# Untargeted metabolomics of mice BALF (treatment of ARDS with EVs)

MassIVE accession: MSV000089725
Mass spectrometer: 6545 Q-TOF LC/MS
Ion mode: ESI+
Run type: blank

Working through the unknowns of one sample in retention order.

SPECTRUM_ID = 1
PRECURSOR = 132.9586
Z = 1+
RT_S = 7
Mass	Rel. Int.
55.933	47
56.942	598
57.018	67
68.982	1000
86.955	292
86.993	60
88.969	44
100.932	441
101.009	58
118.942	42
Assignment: Reads as inorganic or metal-containing ion. Confidence 0.80.

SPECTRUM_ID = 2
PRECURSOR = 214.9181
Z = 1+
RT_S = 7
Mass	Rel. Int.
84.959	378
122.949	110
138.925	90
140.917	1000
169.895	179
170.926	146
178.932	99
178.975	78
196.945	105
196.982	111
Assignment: Reads as inorganic or metal-containing ion. Confidence 0.80.

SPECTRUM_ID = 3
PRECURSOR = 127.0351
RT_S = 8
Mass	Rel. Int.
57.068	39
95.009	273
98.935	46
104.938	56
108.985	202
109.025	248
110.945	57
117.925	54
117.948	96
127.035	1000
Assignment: Reads as magnesium adduct ion (MgC3H7N2O2+). This scan alone may not settle the call. Confidence 0.58.

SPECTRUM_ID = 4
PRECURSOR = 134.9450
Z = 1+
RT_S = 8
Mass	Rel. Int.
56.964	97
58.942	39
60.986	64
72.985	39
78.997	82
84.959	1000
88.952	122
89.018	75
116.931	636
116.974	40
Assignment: Reads as inorganic or metal-containing ion. Confidence 0.80.

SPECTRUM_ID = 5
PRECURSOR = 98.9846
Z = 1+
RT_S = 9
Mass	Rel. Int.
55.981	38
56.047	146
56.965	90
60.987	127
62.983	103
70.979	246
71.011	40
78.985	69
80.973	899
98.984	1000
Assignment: Reads as inorganic or metal-containing ion. Confidence 0.80.

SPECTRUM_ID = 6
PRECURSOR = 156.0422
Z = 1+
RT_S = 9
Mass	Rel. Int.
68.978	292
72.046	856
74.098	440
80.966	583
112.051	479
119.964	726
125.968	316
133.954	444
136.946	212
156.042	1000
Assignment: Best ion formula, uncertain: C3H11NO4P+. This scan alone may not settle the call. Some main peaks are unassigned, so the spectrum may be mixed.

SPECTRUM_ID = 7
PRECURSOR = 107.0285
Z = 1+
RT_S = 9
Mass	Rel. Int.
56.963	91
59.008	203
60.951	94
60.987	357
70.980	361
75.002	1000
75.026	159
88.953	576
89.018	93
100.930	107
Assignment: Precursor loses CH4O to 75.002, C2H6O to 60.987. No formula scored well. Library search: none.

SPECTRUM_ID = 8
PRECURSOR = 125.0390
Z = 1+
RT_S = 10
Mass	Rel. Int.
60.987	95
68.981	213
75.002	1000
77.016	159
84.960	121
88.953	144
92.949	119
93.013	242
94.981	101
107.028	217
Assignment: Reads as aluminium adduct ion (AlC2H10O4+). Confidence 0.68.

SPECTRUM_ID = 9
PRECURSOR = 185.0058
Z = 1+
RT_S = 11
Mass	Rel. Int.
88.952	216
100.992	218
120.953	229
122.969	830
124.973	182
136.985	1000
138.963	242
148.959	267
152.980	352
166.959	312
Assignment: Reads as inorganic or metal-containing ion. Confidence 0.80.

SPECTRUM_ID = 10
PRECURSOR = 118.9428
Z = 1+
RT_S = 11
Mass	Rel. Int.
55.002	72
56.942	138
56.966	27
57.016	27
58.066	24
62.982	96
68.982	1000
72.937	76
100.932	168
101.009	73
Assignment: Reads as inorganic or metal-containing ion. Confidence 0.80.

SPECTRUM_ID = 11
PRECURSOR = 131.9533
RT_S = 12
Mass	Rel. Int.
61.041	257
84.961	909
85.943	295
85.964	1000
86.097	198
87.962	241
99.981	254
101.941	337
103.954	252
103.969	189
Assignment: Reads as inorganic or metal-containing ion. This scan alone may not settle the call. Confidence 0.78.

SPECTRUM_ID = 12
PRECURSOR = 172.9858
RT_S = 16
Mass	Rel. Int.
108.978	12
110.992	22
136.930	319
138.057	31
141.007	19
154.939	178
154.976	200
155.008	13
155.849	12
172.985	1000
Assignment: Reads as inorganic or metal-containing ion. Confidence 0.80.

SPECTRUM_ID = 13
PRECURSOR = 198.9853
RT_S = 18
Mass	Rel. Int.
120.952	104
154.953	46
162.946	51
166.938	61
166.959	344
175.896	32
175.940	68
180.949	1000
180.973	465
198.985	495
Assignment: Reads as inorganic or metal-containing ion. Confidence 0.80.

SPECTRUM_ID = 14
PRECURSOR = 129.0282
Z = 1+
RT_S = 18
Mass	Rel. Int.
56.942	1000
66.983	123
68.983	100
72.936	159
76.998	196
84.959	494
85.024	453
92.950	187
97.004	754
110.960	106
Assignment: Reads as inorganic or metal-containing ion. This scan alone may not settle the call. Confidence 0.63.

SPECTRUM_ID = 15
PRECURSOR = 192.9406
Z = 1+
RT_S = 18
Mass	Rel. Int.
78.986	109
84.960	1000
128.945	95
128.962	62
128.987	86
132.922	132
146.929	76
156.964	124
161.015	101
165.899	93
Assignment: Reads as inorganic or metal-containing ion. This scan alone may not settle the call. Confidence 0.76.

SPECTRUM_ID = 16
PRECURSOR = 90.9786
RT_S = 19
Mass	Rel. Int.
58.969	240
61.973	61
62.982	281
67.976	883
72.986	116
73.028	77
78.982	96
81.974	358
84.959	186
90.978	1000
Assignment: Reads as inorganic or metal-containing ion. Confidence 0.80.

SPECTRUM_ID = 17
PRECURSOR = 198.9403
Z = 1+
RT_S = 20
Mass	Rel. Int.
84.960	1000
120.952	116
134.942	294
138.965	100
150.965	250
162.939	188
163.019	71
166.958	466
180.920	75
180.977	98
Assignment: Reads as inorganic or metal-containing ion. Confidence 0.80.

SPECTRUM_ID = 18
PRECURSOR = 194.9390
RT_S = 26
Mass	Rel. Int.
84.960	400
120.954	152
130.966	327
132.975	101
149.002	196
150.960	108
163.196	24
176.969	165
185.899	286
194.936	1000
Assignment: Reads as inorganic or metal-containing ion. Confidence 0.80.

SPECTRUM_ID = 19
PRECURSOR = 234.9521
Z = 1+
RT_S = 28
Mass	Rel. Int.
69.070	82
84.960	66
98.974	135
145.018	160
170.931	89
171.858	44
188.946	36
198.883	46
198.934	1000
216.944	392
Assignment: Reads as inorganic or metal-containing ion. Confidence 0.80.

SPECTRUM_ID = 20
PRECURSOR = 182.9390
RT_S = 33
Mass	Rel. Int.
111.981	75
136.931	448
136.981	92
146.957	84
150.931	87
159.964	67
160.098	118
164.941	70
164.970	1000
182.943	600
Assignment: Reads as inorganic or metal-containing ion. Confidence 0.80.

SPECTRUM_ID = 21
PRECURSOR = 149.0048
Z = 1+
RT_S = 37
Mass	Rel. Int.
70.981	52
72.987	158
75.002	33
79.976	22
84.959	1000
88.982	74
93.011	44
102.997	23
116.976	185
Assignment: Reads as inorganic or metal-containing ion. Confidence 0.80.

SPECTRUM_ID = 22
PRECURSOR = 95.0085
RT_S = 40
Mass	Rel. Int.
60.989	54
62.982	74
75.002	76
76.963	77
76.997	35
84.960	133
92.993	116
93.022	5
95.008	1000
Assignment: Reads as inorganic or metal-containing ion. Confidence 0.80.

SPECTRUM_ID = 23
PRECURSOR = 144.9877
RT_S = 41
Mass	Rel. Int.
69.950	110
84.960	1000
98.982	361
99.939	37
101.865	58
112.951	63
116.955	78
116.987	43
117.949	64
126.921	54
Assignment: Reads as inorganic or metal-containing ion. Confidence 0.80.

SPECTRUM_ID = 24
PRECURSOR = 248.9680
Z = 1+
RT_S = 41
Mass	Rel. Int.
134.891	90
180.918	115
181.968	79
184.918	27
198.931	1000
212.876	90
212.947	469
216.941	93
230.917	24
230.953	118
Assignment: Reads as inorganic or metal-containing ion. Confidence 0.80.

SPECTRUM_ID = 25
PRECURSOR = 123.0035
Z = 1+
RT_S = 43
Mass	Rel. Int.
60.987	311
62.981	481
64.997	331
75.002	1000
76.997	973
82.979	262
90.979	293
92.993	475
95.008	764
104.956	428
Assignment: Precursor loses CO to 95.008, CH2O to 92.993, CH2O2 to 76.997. No formula scored well. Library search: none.

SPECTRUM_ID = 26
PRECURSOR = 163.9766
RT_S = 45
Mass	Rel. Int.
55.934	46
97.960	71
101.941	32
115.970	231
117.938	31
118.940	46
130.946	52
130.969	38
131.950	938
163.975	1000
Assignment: Reads as inorganic or metal-containing ion. Confidence 0.80.

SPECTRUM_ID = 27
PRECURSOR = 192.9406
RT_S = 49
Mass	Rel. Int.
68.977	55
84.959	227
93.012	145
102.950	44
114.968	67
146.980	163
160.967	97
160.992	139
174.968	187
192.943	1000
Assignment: Reads as inorganic or metal-containing ion. This scan alone may not settle the call. Confidence 0.78.

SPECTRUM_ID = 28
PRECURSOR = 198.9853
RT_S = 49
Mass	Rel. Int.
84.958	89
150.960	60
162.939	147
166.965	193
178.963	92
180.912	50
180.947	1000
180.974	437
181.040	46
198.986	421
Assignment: Reads as inorganic or metal-containing ion. Confidence 0.80.

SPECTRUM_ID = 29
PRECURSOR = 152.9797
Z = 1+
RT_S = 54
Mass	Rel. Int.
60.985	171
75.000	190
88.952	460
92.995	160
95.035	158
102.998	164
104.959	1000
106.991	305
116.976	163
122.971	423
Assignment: Reads as inorganic or metal-containing ion. Confidence 0.80.

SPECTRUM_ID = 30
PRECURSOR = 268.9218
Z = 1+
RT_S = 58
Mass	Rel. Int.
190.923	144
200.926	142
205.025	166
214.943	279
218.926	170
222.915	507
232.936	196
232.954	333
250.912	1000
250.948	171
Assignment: Precursor loses H2O to 250.912, CH2O2 to 222.915. No formula scored well. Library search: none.

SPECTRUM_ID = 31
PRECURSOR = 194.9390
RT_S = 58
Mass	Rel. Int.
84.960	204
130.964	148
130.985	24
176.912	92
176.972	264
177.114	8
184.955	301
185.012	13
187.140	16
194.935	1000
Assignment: Reads as inorganic or metal-containing ion. This scan alone may not settle the call. Confidence 0.65.

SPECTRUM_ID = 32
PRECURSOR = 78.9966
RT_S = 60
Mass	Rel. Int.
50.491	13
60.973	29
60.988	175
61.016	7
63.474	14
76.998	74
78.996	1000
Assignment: Reads as inorganic or metal-containing ion. Confidence 0.80.

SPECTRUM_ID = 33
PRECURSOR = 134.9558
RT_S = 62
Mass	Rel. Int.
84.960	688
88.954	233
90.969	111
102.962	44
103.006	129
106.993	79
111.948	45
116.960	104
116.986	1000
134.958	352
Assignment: Reads as inorganic or metal-containing ion. Confidence 0.80.

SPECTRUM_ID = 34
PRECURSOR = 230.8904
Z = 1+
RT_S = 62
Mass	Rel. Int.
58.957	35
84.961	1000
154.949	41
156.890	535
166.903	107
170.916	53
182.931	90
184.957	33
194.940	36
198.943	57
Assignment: Reads as inorganic or metal-containing ion. This scan alone may not settle the call. Confidence 0.76.
